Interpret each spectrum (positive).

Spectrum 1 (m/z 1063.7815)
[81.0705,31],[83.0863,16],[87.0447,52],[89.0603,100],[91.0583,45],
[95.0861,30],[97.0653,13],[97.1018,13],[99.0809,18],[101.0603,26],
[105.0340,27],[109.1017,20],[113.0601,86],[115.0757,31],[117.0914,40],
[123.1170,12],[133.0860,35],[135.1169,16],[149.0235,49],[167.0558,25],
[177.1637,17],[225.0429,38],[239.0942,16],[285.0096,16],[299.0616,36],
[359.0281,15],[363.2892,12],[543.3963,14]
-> By mass alone: 97.1018 C7H13+, 89.0603 C4H9O2+, 87.0447 C4H7O2+, 83.0863 C6H11+, 81.0705 C6H9+. Often a marker: 89.0603 (polyethylene glycol unit); isomers are possible. Formula: undetermined. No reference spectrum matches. It comes off at 3522 s.

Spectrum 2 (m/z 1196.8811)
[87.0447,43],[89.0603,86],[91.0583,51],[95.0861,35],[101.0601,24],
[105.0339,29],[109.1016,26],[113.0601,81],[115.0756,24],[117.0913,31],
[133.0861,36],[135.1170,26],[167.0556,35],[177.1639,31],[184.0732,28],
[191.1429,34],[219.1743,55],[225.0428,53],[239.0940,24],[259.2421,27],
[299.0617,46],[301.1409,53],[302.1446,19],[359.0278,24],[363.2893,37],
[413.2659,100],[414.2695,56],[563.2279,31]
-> By mass alone: 89.0603 C4H9O2+, 87.0447 C4H7O2+. Often a marker: 89.0603 (polyethylene glycol unit); isomers are possible. Formula: undetermined. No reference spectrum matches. It comes off at 3512 s.

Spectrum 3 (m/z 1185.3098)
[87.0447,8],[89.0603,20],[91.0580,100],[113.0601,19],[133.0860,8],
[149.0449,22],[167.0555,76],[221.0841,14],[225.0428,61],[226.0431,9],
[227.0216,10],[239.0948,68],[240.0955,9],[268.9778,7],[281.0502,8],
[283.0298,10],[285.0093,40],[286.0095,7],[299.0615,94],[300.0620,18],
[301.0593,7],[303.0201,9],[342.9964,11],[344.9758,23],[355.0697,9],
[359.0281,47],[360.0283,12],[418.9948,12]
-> Likely siloxane background ion. It comes off at 3520 s.

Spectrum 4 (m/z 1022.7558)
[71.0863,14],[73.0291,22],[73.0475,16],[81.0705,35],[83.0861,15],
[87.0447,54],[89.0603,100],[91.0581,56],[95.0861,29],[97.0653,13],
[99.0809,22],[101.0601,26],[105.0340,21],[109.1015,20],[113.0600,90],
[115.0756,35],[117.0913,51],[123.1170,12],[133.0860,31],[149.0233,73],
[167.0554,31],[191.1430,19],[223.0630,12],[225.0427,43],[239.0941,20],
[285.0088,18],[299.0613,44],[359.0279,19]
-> Tentative composition C51H108NO18+. This spectrum alone may not be enough to confirm it. It comes off at 3519 s.
Assigned peaks: 285.0088 = C7H9O12+ | 239.0941 = C12H15O5+ | 191.1430 = C13H19O+ | 167.0554 = C5H11O6+ | 123.1170 = C9H15+ | 117.0913 = C6H13O2+ | 115.0756 = C6H11O2+ | 113.0600 = C6H9O2+ | 109.1015 = C8H13+ | 105.0340 = C7H5O+ | 101.0601 = C5H9O2+ | 99.0809 = C6H11O+ | 97.0653 = C6H9O+ | 95.0861 = C7H11+ | 89.0603 = C4H9O2+ | 87.0447 = C4H7O2+ | 83.0861 = C6H11+ | 81.0705 = C6H9+ | 73.0291 = C3H5O2+ | 71.0863 = C5H11+

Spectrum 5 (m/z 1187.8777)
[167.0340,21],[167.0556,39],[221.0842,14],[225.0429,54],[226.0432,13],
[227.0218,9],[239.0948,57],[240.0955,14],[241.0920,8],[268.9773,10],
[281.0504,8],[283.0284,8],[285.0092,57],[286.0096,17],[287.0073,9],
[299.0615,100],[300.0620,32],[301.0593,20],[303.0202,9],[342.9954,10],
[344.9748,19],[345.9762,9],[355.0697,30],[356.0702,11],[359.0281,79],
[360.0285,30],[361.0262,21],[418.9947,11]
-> Likely siloxane background ion. It comes off at 3512 s.

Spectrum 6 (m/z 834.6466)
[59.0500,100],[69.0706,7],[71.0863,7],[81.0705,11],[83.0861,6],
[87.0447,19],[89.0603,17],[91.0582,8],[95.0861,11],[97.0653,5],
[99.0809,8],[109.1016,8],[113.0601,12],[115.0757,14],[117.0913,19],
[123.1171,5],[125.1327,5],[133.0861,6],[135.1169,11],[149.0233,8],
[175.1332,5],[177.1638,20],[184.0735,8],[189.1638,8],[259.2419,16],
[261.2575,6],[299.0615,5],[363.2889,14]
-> By mass alone: 89.0603 C4H9O2+, 87.0447 C4H7O2+, 83.0861 C6H11+, 81.0705 C6H9+, 71.0863 C5H11+, 69.0706 C5H9+, 59.0500 C3H7O+. Often a marker: 89.0603 (polyethylene glycol unit); isomers are possible. Formula: undetermined. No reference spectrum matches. It comes off at 3515 s.

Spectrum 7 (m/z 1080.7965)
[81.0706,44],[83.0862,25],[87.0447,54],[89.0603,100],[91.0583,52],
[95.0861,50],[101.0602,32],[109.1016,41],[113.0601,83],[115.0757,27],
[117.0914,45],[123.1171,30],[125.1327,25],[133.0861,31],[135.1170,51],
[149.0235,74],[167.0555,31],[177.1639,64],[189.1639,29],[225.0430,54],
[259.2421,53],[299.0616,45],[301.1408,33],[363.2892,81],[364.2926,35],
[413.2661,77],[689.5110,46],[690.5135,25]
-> By mass alone: 125.1327 C9H17+, 89.0603 C4H9O2+, 87.0447 C4H7O2+, 83.0862 C6H11+, 81.0706 C6H9+. Often a marker: 89.0603 (polyethylene glycol unit); isomers are possible. Formula: undetermined. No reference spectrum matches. It comes off at 3515 s.

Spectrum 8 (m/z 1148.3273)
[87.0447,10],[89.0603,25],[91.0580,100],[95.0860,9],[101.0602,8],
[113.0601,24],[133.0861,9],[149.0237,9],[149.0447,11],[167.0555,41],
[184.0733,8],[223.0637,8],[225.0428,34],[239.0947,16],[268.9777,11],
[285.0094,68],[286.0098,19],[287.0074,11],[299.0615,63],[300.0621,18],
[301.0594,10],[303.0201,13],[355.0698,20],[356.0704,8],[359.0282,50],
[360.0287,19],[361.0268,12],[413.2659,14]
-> Likely siloxane background ion. It comes off at 3519 s.

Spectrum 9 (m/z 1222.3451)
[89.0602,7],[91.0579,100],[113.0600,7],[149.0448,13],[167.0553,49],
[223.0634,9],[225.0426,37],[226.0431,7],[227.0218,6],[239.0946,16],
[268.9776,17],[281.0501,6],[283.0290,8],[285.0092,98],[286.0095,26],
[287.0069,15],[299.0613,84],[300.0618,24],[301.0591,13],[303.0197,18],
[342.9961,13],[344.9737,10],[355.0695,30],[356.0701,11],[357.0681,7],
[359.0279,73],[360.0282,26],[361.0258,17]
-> Likely siloxane background ion. It comes off at 3511 s.

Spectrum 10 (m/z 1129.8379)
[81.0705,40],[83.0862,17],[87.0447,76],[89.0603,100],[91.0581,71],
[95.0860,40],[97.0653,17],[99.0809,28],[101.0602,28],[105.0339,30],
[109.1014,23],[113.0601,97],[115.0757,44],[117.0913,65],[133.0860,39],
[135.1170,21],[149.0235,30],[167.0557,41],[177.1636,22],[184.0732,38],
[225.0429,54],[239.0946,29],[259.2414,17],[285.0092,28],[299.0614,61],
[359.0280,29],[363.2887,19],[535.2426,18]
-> By mass alone: 89.0603 C4H9O2+, 87.0447 C4H7O2+, 83.0862 C6H11+, 81.0705 C6H9+. Often a marker: 89.0603 (polyethylene glycol unit); isomers are possible. Formula: undetermined. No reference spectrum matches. It comes off at 3509 s.

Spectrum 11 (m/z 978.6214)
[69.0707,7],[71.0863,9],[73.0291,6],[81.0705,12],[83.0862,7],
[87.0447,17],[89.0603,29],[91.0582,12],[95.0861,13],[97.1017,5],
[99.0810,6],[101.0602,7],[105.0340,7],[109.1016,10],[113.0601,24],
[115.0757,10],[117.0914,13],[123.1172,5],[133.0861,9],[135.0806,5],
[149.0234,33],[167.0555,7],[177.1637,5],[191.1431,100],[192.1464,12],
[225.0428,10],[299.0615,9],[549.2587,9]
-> By mass alone: 97.1017 C7H13+, 89.0603 C4H9O2+, 87.0447 C4H7O2+, 83.0862 C6H11+, 81.0705 C6H9+, 73.0291 C3H5O2+, 71.0863 C5H11+, 69.0707 C5H9+. Often a marker: 89.0603 (polyethylene glycol unit); isomers are possible. Formula: undetermined. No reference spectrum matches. It comes off at 3520 s.

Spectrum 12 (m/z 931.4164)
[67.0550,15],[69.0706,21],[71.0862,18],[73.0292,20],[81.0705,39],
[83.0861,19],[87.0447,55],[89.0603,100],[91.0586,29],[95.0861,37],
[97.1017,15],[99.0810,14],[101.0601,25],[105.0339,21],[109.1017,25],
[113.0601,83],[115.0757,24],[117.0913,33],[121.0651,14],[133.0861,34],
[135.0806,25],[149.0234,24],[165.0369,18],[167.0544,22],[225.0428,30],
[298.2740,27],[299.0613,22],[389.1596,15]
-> By mass alone: 97.1017 C7H13+, 89.0603 C4H9O2+, 87.0447 C4H7O2+, 83.0861 C6H11+, 81.0705 C6H9+, 73.0292 C3H5O2+, 71.0862 C5H11+, 69.0706 C5H9+, 67.0550 C5H7+. Often a marker: 89.0603 (polyethylene glycol unit); isomers are possible. Formula: undetermined. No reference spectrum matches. It comes off at 3505 s.

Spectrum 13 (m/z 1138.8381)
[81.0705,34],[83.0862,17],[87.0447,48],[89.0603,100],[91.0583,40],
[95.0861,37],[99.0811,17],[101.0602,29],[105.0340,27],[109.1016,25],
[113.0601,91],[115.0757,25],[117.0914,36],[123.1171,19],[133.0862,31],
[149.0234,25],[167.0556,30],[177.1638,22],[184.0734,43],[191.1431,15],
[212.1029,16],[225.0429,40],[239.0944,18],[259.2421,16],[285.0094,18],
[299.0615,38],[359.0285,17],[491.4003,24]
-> By mass alone: 89.0603 C4H9O2+, 87.0447 C4H7O2+, 83.0862 C6H11+, 81.0705 C6H9+. Often a marker: 89.0603 (polyethylene glycol unit); isomers are possible. Formula: undetermined. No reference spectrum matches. It comes off at 3521 s.

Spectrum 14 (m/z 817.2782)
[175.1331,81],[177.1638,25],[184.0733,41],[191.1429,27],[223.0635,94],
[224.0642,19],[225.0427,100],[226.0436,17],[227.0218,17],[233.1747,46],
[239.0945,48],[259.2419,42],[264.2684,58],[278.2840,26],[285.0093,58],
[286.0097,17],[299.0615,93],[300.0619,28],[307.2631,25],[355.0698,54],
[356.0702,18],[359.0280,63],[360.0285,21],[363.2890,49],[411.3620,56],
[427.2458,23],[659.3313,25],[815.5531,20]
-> Likely siloxane background ion. It comes off at 3510 s.

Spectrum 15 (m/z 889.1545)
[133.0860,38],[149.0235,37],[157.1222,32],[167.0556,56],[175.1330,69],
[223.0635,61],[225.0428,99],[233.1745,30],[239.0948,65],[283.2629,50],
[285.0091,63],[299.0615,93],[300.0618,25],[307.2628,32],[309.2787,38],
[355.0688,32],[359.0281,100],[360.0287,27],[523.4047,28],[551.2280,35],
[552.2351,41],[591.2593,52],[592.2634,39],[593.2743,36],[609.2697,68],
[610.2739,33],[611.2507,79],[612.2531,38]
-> Likely siloxane background ion. It comes off at 3520 s.

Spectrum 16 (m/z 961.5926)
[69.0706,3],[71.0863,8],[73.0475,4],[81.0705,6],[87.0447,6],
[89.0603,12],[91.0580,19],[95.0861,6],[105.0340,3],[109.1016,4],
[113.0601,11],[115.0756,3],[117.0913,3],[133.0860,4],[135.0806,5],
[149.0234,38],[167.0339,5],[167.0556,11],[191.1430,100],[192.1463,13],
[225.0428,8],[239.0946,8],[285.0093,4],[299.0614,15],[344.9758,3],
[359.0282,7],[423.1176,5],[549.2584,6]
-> By mass alone: 89.0603 C4H9O2+, 87.0447 C4H7O2+, 81.0705 C6H9+, 71.0863 C5H11+. Formula: undetermined. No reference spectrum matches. It comes off at 3523 s.

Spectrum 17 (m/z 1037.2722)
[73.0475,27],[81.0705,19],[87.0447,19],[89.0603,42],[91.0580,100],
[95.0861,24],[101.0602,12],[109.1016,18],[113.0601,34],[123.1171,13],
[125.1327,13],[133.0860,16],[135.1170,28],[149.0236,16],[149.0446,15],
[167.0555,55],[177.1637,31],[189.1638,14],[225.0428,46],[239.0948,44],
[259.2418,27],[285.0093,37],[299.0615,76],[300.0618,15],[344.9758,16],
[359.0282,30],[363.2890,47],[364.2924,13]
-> Likely siloxane background ion. It comes off at 3519 s.

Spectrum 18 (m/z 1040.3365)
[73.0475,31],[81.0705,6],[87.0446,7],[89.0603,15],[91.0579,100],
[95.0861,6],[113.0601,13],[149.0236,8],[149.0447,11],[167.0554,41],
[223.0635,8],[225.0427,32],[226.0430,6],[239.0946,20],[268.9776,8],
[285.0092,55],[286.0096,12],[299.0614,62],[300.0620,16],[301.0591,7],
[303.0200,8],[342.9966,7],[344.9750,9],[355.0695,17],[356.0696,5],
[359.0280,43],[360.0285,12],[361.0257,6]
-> Likely siloxane background ion. It comes off at 3521 s.

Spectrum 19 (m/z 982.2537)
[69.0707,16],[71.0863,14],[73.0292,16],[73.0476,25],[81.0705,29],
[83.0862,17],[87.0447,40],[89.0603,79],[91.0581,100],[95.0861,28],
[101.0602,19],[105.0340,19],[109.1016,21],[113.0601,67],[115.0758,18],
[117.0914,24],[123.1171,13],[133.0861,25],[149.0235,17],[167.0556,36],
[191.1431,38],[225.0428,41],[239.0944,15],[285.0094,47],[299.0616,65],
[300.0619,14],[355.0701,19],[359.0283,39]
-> By mass alone: 89.0603 C4H9O2+, 87.0447 C4H7O2+, 83.0862 C6H11+, 81.0705 C6H9+, 73.0292 C3H5O2+, 71.0863 C5H11+, 69.0707 C5H9+. Often a marker: 89.0603 (polyethylene glycol unit); isomers are possible. Formula: undetermined. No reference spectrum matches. It comes off at 3516 s.

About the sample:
Sample origin: Theonella swinhoei
MS platform: Q Exactive
Sample: strain: yellow chemotype
Dataset: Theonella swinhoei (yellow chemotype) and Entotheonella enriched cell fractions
